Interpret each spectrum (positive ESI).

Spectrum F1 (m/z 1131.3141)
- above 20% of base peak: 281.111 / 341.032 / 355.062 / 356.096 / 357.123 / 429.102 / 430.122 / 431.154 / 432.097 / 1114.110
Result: Best ion formula, uncertain: C50H60NaO28+. Estimated probability 0.52. RT = 1541 s

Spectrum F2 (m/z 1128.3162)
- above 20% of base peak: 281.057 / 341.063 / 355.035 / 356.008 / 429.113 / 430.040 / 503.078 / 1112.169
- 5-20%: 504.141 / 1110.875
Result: Likely siloxane background ion. A better scan would help confirm this. Estimated probability 0.93. RT = 1540 s

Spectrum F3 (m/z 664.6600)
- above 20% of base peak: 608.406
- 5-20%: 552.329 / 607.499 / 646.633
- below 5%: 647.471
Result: Ion formula C43H86NO3+; adduct and structure open. A better scan would help confirm this. Much of the strong signal is not assigned to this ion. RT = 1539 s

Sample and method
Mass spectrometer: LTQ Velos ETD
Study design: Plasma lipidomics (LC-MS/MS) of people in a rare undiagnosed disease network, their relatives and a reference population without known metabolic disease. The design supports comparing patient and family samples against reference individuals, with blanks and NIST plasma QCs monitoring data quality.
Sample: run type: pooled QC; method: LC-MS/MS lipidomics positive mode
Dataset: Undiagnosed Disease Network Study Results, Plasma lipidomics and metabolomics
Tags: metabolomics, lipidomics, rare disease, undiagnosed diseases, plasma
